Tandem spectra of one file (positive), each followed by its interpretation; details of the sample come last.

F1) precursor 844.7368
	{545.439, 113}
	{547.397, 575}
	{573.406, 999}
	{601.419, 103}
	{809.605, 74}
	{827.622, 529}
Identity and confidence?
Tentative composition C53H98NO6+. Much of the strong signal is not assigned to this ion. tR 1596 s.

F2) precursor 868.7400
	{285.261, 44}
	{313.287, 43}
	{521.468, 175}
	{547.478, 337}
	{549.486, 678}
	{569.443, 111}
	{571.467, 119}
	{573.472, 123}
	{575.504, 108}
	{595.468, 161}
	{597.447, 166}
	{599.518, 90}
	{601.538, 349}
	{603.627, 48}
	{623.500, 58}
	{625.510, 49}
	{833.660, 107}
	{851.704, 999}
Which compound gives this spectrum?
Ion formula C55H98NO6+; adduct and structure open. This scan alone may not settle the call. tR 1603 s.

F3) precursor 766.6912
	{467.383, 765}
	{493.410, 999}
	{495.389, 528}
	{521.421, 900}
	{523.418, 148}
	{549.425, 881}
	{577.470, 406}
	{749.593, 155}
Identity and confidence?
Tentative composition C47H92NO6+. Much of the strong signal is not assigned to this ion. tR 1591 s.

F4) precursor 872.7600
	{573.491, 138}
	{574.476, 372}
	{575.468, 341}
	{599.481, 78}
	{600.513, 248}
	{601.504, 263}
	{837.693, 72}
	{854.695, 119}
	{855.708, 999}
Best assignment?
Ion formula C55H100NO6+; adduct and structure open. The selected precursor is its M+2 isotope peak. tR 1603 s.

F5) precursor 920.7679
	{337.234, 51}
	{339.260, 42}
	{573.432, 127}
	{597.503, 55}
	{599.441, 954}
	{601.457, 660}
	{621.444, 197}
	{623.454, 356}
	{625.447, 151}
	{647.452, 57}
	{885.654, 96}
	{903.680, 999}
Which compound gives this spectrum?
Tentative composition C59H102NO6+. Much of the strong signal is not assigned to this ion. tR 1602 s.

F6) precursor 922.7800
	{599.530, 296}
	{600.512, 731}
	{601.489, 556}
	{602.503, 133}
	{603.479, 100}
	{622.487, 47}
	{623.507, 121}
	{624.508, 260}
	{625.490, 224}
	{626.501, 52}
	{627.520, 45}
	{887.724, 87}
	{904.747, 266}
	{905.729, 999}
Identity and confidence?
Tentative composition C59H102NO6+. The selected precursor is its M+2 isotope peak. tR 1599 s.

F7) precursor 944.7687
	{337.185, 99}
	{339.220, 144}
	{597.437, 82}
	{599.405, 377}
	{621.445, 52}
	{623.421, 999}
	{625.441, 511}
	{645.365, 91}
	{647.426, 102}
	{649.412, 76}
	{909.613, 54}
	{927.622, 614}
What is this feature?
Tentative composition C61H102NO6+. tR 1594 s.

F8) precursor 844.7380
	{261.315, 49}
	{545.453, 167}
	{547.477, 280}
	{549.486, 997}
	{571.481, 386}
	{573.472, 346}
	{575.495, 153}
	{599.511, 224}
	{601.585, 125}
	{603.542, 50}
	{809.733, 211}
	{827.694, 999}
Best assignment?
Ion formula C53H98NO6+; adduct and structure open. This scan alone may not settle the call. tR 1613 s.

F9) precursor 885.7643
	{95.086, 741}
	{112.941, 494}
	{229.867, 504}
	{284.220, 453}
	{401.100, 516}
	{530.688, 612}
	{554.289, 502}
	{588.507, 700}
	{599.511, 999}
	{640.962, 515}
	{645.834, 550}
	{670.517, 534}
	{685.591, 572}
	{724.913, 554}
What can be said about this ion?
Tentative composition C55H101N2O6+. This ion alone may not settle the call. tR 1604 s.

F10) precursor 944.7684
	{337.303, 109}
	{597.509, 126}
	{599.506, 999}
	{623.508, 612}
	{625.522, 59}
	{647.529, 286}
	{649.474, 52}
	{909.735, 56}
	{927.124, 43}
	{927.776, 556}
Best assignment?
Tentative composition C61H102NO6+. tR 1585 s.
Annotated peaks: 597.509: C36H69O6+; 599.506: C39H67O4+; 623.508: C44H65NO+•; 647.529: C43H69NO3+•; 909.735: C61H97O5+ (loss of H2O + NH3)

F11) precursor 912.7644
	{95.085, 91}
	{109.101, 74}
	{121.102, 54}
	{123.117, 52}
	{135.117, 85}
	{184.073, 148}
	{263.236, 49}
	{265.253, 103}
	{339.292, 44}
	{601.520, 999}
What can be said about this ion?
Tentative composition C57H102NO7+. tR 1578 s.
Annotated peaks: 95.085: C7H11+; 109.101: C8H13+; 121.102: C9H13+; 123.117: C9H15+; 135.117: C10H15+; 184.073: C9H12O4+•; 265.253: C18H33O+; 601.520: C39H69O4+

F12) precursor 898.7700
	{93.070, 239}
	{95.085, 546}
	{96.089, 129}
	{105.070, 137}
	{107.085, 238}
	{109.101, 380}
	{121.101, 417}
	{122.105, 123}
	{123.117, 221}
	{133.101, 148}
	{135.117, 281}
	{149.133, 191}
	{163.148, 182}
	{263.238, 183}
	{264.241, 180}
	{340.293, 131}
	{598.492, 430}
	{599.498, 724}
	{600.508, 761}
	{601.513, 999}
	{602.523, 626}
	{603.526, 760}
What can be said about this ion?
Low-mass fragments fit 163.148 C12H19+, 149.133 C11H17+, 135.117 C10H15+, 133.101 C10H13+, 123.117 C9H15+, 121.101 C9H13+, 109.101 C8H13+, 107.085 C8H11+, 105.070 C8H9+, 95.085 C7H11+, 93.070 C7H9+. No confident formula. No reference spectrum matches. tR 1617 s.

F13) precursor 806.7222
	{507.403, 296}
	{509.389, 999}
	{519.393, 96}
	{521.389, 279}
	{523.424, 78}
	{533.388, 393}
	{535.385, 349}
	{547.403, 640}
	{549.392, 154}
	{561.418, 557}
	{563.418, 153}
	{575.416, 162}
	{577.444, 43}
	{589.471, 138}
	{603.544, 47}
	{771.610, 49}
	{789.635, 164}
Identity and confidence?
Tentative composition C50H96NO6+. Much of the strong signal is not assigned to this ion. tR 1615 s.

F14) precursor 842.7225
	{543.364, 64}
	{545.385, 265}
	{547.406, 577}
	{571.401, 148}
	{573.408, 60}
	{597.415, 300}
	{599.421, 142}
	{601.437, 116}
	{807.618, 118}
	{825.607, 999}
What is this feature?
Ion formula C53H96NO6+; adduct and structure open. This scan alone may not settle the call. Much of the strong signal is not assigned to this ion. tR 1581 s.

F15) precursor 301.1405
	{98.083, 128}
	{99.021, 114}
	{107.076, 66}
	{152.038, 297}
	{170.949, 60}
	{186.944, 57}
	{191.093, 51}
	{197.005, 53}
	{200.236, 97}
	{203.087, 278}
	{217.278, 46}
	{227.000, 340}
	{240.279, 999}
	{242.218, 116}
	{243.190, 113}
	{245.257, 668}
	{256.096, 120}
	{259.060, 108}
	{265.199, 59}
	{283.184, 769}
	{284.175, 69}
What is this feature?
Tentative composition C16H22NaO4+. This scan alone may not settle the call. Much of the strong signal is not assigned to this ion. tR 1583 s.

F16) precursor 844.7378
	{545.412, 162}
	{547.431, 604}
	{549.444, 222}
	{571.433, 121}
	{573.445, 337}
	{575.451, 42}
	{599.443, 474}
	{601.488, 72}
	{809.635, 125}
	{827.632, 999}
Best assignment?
Tentative composition C53H98NO6+. This scan alone may not settle the call. Much of the strong signal is not assigned to this ion. tR 1604 s.

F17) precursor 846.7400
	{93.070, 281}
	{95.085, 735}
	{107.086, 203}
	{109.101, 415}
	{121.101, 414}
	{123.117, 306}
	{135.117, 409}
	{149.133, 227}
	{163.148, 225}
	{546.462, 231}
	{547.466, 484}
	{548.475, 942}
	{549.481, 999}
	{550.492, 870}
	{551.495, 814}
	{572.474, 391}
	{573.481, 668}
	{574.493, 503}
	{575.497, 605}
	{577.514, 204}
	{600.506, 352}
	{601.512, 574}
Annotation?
Tentative composition C53H98NO6+. The selected precursor is its M+2 isotope peak. tR 1609 s.

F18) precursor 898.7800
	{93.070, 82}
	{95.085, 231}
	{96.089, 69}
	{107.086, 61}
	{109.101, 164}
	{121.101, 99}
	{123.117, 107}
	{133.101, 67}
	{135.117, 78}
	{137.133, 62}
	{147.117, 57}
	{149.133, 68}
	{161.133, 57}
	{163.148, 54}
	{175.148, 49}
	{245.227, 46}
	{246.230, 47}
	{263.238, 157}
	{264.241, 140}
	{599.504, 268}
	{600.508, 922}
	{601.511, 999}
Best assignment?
Low-mass fragments fit 163.148 C12H19+, 161.133 C12H17+, 149.133 C11H17+, 147.117 C11H15+, 137.133 C10H17+, 135.117 C10H15+, 133.101 C10H13+, 123.117 C9H15+, 121.101 C9H13+, 109.101 C8H13+, 107.086 C8H11+, 95.085 C7H11+, 93.070 C7H9+. No confident formula. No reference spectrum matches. tR 1606 s.

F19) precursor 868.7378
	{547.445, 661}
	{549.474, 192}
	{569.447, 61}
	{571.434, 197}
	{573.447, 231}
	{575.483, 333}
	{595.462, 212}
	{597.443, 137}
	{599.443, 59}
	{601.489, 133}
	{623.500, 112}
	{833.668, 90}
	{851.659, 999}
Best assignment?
Tentative composition C55H98NO6+. Much of the strong signal is not assigned to this ion. tR 1594 s.

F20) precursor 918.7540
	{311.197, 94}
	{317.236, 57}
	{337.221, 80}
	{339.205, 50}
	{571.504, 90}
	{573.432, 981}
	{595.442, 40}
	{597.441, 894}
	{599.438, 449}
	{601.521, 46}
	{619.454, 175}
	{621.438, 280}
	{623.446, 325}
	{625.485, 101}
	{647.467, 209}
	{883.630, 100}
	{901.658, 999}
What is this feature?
Tentative composition C59H100NO6+. tR 1581 s.
Annotated peaks: 573.432: C39H57O3+; 597.441: C37H59NO5+•; 601.521: C39H69O4+; 621.438: C39H59NO5+•; 625.485: C40H65O5+; 647.467: C42H63O5+

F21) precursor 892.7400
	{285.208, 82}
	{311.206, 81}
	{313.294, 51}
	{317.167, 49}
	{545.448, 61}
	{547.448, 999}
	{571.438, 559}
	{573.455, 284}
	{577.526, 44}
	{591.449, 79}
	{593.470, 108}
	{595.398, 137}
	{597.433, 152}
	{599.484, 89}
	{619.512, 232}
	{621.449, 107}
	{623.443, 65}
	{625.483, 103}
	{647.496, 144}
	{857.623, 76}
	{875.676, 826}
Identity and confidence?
Tentative composition C57H98NO6+. This scan alone may not settle the call. tR 1583 s.

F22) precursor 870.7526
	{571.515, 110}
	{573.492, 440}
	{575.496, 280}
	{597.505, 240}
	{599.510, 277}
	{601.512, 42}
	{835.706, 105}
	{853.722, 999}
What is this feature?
Ion formula C55H100NO6+; adduct and structure open. This scan alone may not settle the call. tR 1608 s.

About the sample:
Instrument: LTQ Velos ETD
Study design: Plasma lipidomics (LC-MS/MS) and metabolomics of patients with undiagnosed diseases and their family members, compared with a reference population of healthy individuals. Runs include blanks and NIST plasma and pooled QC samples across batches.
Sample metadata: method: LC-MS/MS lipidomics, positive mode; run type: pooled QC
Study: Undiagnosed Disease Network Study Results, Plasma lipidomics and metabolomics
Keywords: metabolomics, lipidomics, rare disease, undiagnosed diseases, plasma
